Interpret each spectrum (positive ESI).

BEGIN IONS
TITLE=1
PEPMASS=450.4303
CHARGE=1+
81.0700 24 C6H9+
87.0441 36 C4H7O2+
102.0914 21 C5H12NO+
123.1168 32 C9H15+
128.1071 55 C7H14NO+
311.2945 83 C20H39O2+
368.3521 89 C23H46NO2+ (C6H10 lost)
394.3678 100 C25H48NO2+ (C4H8 lost)
409.3101 17
450.4301 45 C29H56NO2+ precursor
END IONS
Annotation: Composition C29H56NO2+; not identified further. This scan alone may not settle the call. (p = 0.90). RT 8.7 min.

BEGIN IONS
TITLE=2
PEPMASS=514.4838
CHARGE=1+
57.0702 7 C4H9+
70.0652 8 C4H8N+
88.0758 86 C4H10NO+
106.0864 22 C4H12NO2+
311.2945 31 C20H39O2+
312.2974 3
372.3472 100 C22H46NO3+
373.3507 12
474.2590 20
514.4829 10 C31H64NO4+ precursor
END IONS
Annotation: Tentative composition C31H64NO4+. This ion alone may not settle the call. (p = 0.65). RT 8.7 min.

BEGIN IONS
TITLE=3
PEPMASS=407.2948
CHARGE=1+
57.0702 14 C4H9+
69.0700 71 C5H9+
81.0699 15 C6H9+
83.0856 47 C6H11+
95.0856 18 C7H11+
107.0856 15 C8H11+
154.0499 17
173.0962 21 C12H13O+
389.2842 18 C28H37O+ (H2O lost)
407.2941 100 C28H39O2+ precursor
END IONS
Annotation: Tentative composition C28H39O2+. This scan alone may not settle the call. (p = 0.86). RT 8.8 min.

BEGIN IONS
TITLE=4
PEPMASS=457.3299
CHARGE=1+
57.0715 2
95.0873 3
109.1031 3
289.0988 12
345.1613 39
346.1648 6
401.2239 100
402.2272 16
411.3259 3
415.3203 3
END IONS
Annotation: Tentative composition C29H45O4+. This scan alone may not settle the call. Some main peaks are unassigned, so the spectrum may be mixed. RT 8.8 min.

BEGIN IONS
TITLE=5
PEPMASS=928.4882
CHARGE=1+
410.1415 41 C17H25NNaO9+
412.1573 100 C17H27NNaO9+
428.1529 43 C17H27NNaO10+
430.1690 42 C17H29NNaO10+
484.2148 77 C21H35NNaO10+
501.2177 56
502.2251 59 C21H37NNaO11+
525.2415 38 C22H39NO13+•
839.4271 78
928.4882 100 C44H75NNaO18+ precursor
END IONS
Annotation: Tentative composition C44H75NNaO18+. This ion alone may not settle the call. (p = 0.75). RT 8.8 min.

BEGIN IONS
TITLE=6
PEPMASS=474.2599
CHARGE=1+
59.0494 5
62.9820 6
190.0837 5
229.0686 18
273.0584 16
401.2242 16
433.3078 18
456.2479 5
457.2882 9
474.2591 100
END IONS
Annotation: Small ions: 59.0494 C3H7O+. RT 8.8 min.

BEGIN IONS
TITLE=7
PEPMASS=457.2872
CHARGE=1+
69.0700 6 C5H9+
253.1952 7 C19H25+
271.2058 7
289.0988 10 C16H18O3P+
345.1612 37 C20H26O3P+
401.2239 100 C24H34O3P+ (C4H8 lost)
402.2271 16
415.3205 19
416.3237 8
457.2849 18 C28H42O3P+ precursor
END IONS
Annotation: Tentative composition C28H42O3P+. This scan alone may not settle the call. (p = 0.69). RT 8.8 min.
Candidates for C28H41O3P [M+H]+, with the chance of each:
CC(C)(C)c1cc(C(C)(C)C)c2op(O)oc3c(C(C)(C)C)cc(C(C)(C)C)cc3c2c1, p=17%
none of these, p=83%

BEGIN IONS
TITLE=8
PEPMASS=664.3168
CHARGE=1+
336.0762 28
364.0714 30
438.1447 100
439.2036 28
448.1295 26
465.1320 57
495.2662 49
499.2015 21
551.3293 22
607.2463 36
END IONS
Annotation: No annotation. RT 8.8 min.

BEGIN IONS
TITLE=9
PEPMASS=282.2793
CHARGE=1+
57.0702 28 C4H9+
69.0700 33 C5H9+
81.0700 21 C6H9+
83.0856 34 C6H11+
95.0855 25 C7H11+
97.1012 34 C7H13+
198.1125 35
247.2418 21 C18H31+ (H2O + NH3 lost)
265.2525 23 C18H33O+ (NH3 lost)
282.2790 100 C18H36NO+ precursor
END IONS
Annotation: Composition C18H36NO+; not identified further. (p = 1.00). RT 8.8 min.

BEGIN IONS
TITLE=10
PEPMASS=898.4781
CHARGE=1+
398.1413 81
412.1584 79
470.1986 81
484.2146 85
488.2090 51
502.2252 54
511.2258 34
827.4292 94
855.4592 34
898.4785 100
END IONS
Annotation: Unassigned. RT 8.8 min.

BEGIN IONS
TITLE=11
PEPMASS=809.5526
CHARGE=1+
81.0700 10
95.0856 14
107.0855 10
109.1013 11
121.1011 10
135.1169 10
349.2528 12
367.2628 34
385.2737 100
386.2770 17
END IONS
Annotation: Small ions: 135.1169 C10H15+, 121.1011 C9H13+, 109.1013 C8H13+, 107.0855 C8H11+, 95.0856 C7H11+, 81.0700 C6H9+. RT 8.9 min.

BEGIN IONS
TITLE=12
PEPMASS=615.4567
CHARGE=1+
67.0544 1
69.0700 1
81.0699 2 C6H9+
95.0854 2
109.1013 1
121.1010 1
335.2191 1
337.2347 43 C18H34NaO4+
338.2382 4
615.4577 100 C36H64NaO6+ precursor
END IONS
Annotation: Tentative composition C36H64NaO6+. This scan alone may not settle the call. (p = 0.64). RT 8.9 min.

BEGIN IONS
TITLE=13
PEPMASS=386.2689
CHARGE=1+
170.1176 50 C9H16NO2+
173.1325 28 C13H17+
175.1481 10 C13H19+
191.1795 17 C14H23+
196.1333 29 C11H18NO2+
199.1482 9 C15H19+
214.1074 91
368.2582 60 C24H34NO2+ (H2O lost)
369.2613 11
386.2681 100 C24H36NO3+ precursor
END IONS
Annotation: Ion C24H36NO3+, likely [M+H]+ of C24H35NO3; structure open. (p = 0.92). RT 8.9 min.

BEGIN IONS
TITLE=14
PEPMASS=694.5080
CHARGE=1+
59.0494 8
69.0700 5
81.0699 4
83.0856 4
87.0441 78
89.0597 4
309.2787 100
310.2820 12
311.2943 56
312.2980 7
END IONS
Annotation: Small ions: 87.0441 C4H7O2+, 59.0494 C3H7O+. Candidate ion formulas, none certain: C40H72NO6S+ (score 0.10, explains 90%). RT 8.9 min.

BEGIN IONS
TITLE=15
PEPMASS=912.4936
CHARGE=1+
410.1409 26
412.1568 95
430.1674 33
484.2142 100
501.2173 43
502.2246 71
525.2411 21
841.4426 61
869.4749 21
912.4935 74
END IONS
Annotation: No annotation. RT 8.9 min.

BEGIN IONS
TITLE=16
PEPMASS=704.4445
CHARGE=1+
184.0732 5 C10H11NNaO+
210.1488 2 C12H20NO2+
232.1306 6 C12H19NNaO2+
350.1936 18
368.2055 2 C17H31NNaO6+
438.1449 5
465.1316 3
477.2928 2 C24H42N2NaO6+
577.3470 6
704.4442 100 C36H63N3NaO9+ precursor
END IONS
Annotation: Tentatively Enniatin A, CCC(C)C1C(=O)OC(C(C)C)C(=O)N(C)C(C(C)CC)C(=O)OC(C(C)C)C(=O)N(C)C(C(C)CC)C(=O)OC(C(C)C)C(=O)N1C or a related isomer (C36H63N3O9, [M+Na]+). (p = 0.59). RT 8.9 min.
Candidates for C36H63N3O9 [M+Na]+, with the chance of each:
Enniatin A, CCC(C)C1C(=O)OC(C(C)C)C(=O)N(C)C(C(C)CC)C(=O)OC(C(C)C)C(=O)N(C)C(C(C)CC)C(=O)OC(C(C)C)C(=O)N1C, p=59%
Enniatin A2, CCC(C)C1C(=O)OC(C(C)C)C(=O)N(C)C(C(C)CC)C(=O)OC(C(C)C)C(=O)N(C)C(CC(C)C)C(=O)OC(C(C)C)C(=O)N1C, p=8%
Enniatin C, CC(C)CC1C(=O)OC(C(C)C)C(=O)N(C)C(CC(C)C)C(=O)OC(C(C)C)C(=O)N(C)C(CC(C)C)C(=O)OC(C(C)C)C(=O)N1C, p=6%
none of these, p=27%

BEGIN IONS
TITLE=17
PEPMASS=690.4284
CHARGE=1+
210.1487 2 C12H20NO2+
218.1155 2 C11H17NNaO2+
232.1307 5 C12H19NNaO2+
336.1779 10
350.1936 19
463.2777 2 C23H40N2NaO6+
549.4860 2
563.3298 6 C28H48N2NaO8+
577.3447 3 C29H50N2NaO8+
690.4271 100 C35H61N3NaO9+ precursor
END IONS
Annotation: Ion C35H61N3NaO9+, likely [M+Na]+ of C35H61N3O9; structure open. (p = 0.89). RT 8.9 min.
Candidates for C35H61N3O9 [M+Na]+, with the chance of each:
Enniatin A1, CCC(C)C1C(=O)OC(C(C)C)C(=O)N(C)C(C(C)CC)C(=O)OC(C(C)C)C(=O)N(C)C(C(C)C)C(=O)OC(C(C)C)C(=O)N1C, p=33%
CCC(C)C1OC(=O)C(C(C)C)N(C)C(=O)C(C(C)C)OC(=O)C(CC(C)C)N(C)C(=O)C(C(C)C)OC(=O)C(C(C)C)N(C)C1=O, p=8%
CCC(C)C1C(=O)OC(C(C)C)C(=O)N(C)C(CC(C)C)C(=O)OC(C(C)C)C(=O)N(C)C(C(C)C)C(=O)OC(C(C)C)C(=O)N1C, p=6%
Enniatin E, CCC(C)C1C(=O)OC(C(C)C)C(=O)N(C)C(C(C)C)C(=O)OC(C(C)C)C(=O)N(C)C(CC(C)C)C(=O)OC(C(C)C)C(=O)N1C, p=5%
none of these, p=48%

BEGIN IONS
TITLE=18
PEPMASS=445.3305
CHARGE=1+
57.0702 19 C4H9+
69.0700 93 C5H9+
81.0699 17 C6H9+
83.0855 28 C6H11+
95.0855 17 C7H11+
145.1011 15 C11H13+
214.1075 15
343.2629 100 C23H35O2+
344.2661 15
393.3149 19
END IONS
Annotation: Ion C28H45O4+, likely [M+H]+ of C28H44O4; structure open. (p = 0.82). RT 8.9 min.

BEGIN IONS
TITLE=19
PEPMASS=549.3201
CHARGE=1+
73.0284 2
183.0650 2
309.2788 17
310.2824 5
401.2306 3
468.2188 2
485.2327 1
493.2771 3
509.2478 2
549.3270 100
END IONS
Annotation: Small ions: 73.0284 C3H5O2+. RT 8.9 min.

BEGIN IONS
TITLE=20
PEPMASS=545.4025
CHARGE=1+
177.0884 100
178.0925 3
185.0810 5 C9H13O4+
207.0989 60
223.0969 3
253.1408 14
283.1513 20
301.1619 3
329.1932 9 C15H30NaO6+
437.3234 7
END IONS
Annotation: Tentative composition C28H58NaO8+. This ion alone may not settle the call. (p = 0.65). RT 8.9 min.

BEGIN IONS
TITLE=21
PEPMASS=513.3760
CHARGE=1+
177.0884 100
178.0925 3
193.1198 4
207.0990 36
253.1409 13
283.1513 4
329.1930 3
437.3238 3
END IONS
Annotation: Candidate ion formulas, none certain: C27H54NaO7+ (score 0.57, explains 90%). If right, neutral C27H54O7, [M+Na]+. RT 8.9 min.

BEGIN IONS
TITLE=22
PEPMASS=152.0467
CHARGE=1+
78.9987 3
88.0042 24
89.0019 7
97.0096 6
100.0142 5
111.0201 100 C4H8KO+ (C2H3N lost)
112.0178 28
115.9639 5
133.9745 3
138.9800 3
END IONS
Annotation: Tentatively Caprolactam, OC1=NCCCCC1 (C6H11NO, [M+K]+). This ion alone may not settle the call. (p = 0.51). RT 8.9 min.

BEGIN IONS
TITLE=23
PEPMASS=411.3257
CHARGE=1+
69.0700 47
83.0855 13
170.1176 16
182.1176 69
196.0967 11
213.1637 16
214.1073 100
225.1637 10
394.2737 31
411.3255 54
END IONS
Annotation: Composition C28H43O2+; not identified further. This scan alone may not settle the call. Some main peaks are unassigned, so the spectrum may be mixed. RT 8.9 min.

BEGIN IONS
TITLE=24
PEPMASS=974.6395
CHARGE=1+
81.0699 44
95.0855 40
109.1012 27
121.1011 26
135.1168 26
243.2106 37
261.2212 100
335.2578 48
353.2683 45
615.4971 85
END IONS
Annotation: Small ions: 135.1168 C10H15+, 121.1011 C9H13+, 109.1012 C8H13+, 95.0855 C7H11+, 81.0699 C6H9+. RT 9.0 min.

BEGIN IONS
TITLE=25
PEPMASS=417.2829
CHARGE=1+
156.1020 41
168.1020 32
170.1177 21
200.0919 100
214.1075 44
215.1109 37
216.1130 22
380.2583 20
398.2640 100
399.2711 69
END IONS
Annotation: Ion C25H38NO4+, likely [M+H]+ of C25H37NO4; structure open. The selected precursor is its M+1 isotope peak. (p = 0.91). RT 9.0 min.

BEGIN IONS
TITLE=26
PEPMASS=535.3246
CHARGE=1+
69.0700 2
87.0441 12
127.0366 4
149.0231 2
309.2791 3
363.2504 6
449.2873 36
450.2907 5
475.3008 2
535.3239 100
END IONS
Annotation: Small ions: 87.0441 C4H7O2+, 69.0700 C5H9+. RT 9.0 min.

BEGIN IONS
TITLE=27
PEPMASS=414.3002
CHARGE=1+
170.1176 39 C9H16NO2+
182.1176 11 C10H16NO2+
187.1481 11 C14H19+
196.1333 16 C11H18NO2+
214.1074 100
215.1108 9
219.2108 11 C16H27+
396.2894 52 C26H38NO2+ (H2O lost)
397.2927 10
414.3000 73 C26H40NO3+ precursor
END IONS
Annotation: Ion C26H40NO3+, likely [M+H]+ of C26H39NO3; structure open. (p = 0.99). RT 9.0 min.
Candidates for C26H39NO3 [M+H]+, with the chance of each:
CC=C(C)C1C=CC2CC(C)CC(C)C2C1C(O)=C1C(=O)C(C(C)CC)N(C)C1=O, p=28%
Trichobotrysin E, CC=C(C)C1C(C)=CC2CCCC(C)C2C1C(O)=C1C(=O)C(C(C)CC)N(C)C1=O, p=17%
none of these, p=55%

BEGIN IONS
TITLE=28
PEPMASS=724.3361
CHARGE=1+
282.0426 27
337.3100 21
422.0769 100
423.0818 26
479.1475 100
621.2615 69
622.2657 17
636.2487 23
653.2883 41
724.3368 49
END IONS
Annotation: Unassigned. RT 9.0 min.

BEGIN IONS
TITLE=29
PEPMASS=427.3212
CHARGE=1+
69.0700 80 C5H9+
81.0699 20 C6H9+
83.0855 24 C6H11+
95.0856 21 C7H11+
161.1326 22 C12H17+
214.1074 31
349.2526 26 C25H33O+ (C3H10O2 lost)
367.2628 31 C25H35O2+ (C3H8O lost)
381.3151 100 C27H41O+ (CH2O2 lost)
382.3181 22
END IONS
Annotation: Ion C28H43O3+, likely [M+H]+ of C28H42O3; structure open. (p = 0.85). RT 9.0 min.

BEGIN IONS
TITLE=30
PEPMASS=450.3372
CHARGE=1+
57.0702 9 C4H9+
69.0700 48 C5H9+
83.0856 13 C6H11+
133.1012 6 C10H13+
189.0911 19 C12H13O2+
283.1695 6 C19H23O2+
285.1850 17 C19H25O2+
381.3159 6 C27H41O+ (C3H3NO lost)
409.3100 100 C28H41O2+ (C2H3N lost)
410.3134 22
END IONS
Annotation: Tentative composition C30H44NO2+. This ion alone may not settle the call. (p = 0.69). RT 9.0 min.

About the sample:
Species: Alternaria
Mass spectrometer: Q Exactive
Material: fungal culture extract
Extract: ethyl acetate
Time: 3 weeks
Method: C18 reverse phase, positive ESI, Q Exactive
Data set: Chemical and Genetic Fungal Diversity
Tags: LCMS, ALTERNARIA
